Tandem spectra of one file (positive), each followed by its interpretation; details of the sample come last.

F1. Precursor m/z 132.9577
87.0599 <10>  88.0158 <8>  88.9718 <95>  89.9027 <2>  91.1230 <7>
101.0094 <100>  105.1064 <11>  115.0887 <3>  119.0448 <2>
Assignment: Likely inorganic or metal-containing ion. This scan alone may not settle the call. (p = 0.73). Retention 14.2 min.

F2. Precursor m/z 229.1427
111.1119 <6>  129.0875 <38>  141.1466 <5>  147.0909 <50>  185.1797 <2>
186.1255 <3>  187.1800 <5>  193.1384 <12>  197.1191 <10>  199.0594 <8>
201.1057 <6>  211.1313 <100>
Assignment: Ion formula C12H21O4+; adduct and structure open. This scan alone may not settle the call. Much of the strong signal is not assigned to this ion. Retention 14.2 min.

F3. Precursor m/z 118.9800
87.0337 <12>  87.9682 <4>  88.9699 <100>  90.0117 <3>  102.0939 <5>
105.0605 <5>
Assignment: Likely inorganic or metal-containing ion. This scan alone may not settle the call. (p = 0.78). Retention 14.2 min.

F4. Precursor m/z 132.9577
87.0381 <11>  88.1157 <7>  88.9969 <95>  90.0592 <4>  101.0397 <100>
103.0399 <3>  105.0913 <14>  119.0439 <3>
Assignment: Likely inorganic or metal-containing ion. This scan alone may not settle the call. (p = 0.78). Retention 14.2 min.

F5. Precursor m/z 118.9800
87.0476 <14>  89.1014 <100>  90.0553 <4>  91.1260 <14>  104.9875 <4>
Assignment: Likely inorganic or metal-containing ion. This scan alone may not settle the call. (p = 0.78). Retention 14.2 min.

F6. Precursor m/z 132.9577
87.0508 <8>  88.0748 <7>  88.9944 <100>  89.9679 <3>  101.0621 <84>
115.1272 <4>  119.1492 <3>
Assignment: Likely inorganic or metal-containing ion. This scan alone may not settle the call. (p = 0.78). Retention 14.2 min.

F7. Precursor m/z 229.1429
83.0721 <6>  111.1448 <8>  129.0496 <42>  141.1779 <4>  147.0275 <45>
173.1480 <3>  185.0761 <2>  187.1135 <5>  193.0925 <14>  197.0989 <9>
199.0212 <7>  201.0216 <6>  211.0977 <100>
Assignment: Ion formula C12H21O4+; adduct and structure open. This scan alone may not settle the call. Much of the strong signal is not assigned to this ion. Retention 14.2 min.

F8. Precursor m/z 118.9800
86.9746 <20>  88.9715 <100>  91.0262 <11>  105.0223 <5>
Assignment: Likely inorganic or metal-containing ion. (p = 0.80). Retention 14.2 min.

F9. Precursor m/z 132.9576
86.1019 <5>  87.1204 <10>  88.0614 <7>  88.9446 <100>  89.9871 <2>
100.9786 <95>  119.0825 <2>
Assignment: Likely inorganic or metal-containing ion. (p = 0.80). Retention 14.2 min.

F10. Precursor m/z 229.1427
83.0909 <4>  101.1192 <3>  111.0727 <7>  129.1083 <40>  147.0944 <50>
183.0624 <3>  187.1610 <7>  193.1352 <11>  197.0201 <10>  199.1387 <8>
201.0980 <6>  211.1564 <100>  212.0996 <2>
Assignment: Best ion formula, uncertain: C12H21O4+. This scan alone may not settle the call. Much of the strong signal is not assigned to this ion. Retention 14.2 min.

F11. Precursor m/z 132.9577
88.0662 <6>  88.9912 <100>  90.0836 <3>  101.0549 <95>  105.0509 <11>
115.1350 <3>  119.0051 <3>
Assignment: Likely inorganic or metal-containing ion. This scan alone may not settle the call. (p = 0.78). Retention 14.3 min.

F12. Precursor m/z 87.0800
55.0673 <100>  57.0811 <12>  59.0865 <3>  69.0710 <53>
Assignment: Ion formula C5H11O+; adduct and structure open. This scan alone may not settle the call. Much of the strong signal is not assigned to this ion. Retention 14.3 min.

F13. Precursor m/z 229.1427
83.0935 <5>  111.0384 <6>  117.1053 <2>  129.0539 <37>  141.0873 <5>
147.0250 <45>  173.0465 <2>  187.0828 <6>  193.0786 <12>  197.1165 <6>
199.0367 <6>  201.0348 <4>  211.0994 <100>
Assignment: Best ion formula, uncertain: C12H21O4+. This scan alone may not settle the call. Much of the strong signal is not assigned to this ion. Retention 14.3 min.

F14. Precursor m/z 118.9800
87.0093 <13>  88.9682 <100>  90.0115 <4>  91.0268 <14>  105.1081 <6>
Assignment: Likely inorganic or metal-containing ion. This scan alone may not settle the call. (p = 0.78). Retention 14.3 min.

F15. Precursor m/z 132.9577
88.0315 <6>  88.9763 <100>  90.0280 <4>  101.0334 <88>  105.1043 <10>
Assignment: Likely inorganic or metal-containing ion. This scan alone may not settle the call. (p = 0.75). Retention 14.3 min.

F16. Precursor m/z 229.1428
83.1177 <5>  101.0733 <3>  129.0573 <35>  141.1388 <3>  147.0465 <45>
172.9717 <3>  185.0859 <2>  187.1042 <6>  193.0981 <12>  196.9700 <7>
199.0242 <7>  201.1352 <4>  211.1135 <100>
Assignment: Best ion formula, uncertain: C12H21O4+. This scan alone may not settle the call. Much of the strong signal is not assigned to this ion. Retention 14.3 min.

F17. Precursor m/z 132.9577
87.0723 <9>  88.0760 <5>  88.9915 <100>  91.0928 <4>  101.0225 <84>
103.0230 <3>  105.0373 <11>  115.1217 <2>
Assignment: Likely inorganic or metal-containing ion. This scan alone may not settle the call. (p = 0.78). Retention 14.3 min.

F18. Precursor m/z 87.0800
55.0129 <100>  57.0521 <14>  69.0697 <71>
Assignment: Best ion formula, uncertain: C5H11O+. This scan alone may not settle the call. Much of the strong signal is not assigned to this ion. Retention 14.3 min.

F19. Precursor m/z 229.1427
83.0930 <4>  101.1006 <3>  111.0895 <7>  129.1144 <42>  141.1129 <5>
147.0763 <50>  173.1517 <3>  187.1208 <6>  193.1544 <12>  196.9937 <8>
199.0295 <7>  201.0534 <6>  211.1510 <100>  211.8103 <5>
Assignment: Best ion formula, uncertain: C12H21O4+. This scan alone may not settle the call. Much of the strong signal is not assigned to this ion. Retention 14.3 min.

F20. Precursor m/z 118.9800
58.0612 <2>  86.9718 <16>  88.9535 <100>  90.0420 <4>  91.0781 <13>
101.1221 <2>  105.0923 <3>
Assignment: Likely inorganic or metal-containing ion. (p = 0.80). Retention 14.3 min.

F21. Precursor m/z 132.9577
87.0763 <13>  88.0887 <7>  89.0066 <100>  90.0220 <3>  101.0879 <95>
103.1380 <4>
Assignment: Likely inorganic or metal-containing ion. This scan alone may not settle the call. (p = 0.67). Retention 14.3 min.

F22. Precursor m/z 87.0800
55.0531 <100>[C4H7+ (CH4O lost)]  57.0404 <12>  69.1031 <72>
Assignment: Likely formula C5H10O ([M+H]+, ion C5H11O+). Class: Organooxygen compounds. This scan alone may not settle the call. (p = 0.93). Retention 14.3 min.
Possible structures for C5H10O [M+H]+ (probability): Pentanal, CCCCC=O (0.06) | 2-Pentanone, CCCC(C)=O (0.05) | Isovaleraldehyde, CC(C)CC=O (0.04) | other (0.85)

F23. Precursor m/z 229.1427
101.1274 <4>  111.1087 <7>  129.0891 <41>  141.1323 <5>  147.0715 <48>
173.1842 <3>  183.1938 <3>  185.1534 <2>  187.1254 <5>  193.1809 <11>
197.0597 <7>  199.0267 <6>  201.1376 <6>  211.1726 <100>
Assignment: Best ion formula, uncertain: C12H21O4+. This scan alone may not settle the call. Much of the strong signal is not assigned to this ion. Retention 14.3 min.

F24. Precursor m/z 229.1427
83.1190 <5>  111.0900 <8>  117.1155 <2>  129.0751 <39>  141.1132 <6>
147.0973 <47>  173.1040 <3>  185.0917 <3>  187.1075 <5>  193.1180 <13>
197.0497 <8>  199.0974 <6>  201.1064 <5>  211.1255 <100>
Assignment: Best ion formula, uncertain: C12H21O4+. This scan alone may not settle the call. Much of the strong signal is not assigned to this ion. Retention 14.3 min.

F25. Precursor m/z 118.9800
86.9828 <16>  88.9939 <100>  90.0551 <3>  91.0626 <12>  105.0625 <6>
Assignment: Likely inorganic or metal-containing ion. This scan alone may not settle the call. (p = 0.78). Retention 14.3 min.

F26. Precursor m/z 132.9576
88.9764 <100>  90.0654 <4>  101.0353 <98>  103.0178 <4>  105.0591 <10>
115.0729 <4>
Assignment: Likely inorganic or metal-containing ion. This scan alone may not settle the call. (p = 0.67). Retention 14.3 min.

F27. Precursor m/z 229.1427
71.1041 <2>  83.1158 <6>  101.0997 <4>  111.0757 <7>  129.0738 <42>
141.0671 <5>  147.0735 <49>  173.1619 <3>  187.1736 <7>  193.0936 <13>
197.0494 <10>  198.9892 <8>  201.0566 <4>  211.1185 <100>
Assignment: Best ion formula, uncertain: C12H21O4+. This scan alone may not settle the call. Much of the strong signal is not assigned to this ion. Retention 14.3 min.

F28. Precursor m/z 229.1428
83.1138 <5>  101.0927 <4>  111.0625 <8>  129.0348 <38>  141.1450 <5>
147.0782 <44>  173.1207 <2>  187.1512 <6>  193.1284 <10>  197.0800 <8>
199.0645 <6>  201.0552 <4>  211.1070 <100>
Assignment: Best ion formula, uncertain: C12H21O4+. This scan alone may not settle the call. Much of the strong signal is not assigned to this ion. Retention 14.4 min.

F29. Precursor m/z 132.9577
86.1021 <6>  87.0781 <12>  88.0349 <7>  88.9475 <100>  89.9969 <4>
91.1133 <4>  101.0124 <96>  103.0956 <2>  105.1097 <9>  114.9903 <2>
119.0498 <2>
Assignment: Likely inorganic or metal-containing ion. This scan alone may not settle the call. (p = 0.78). Retention 14.4 min.

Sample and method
Mass spectrometer: LTQ Orbitrap Velos (Thermo Scientific)
Run type: pooled QC
Project: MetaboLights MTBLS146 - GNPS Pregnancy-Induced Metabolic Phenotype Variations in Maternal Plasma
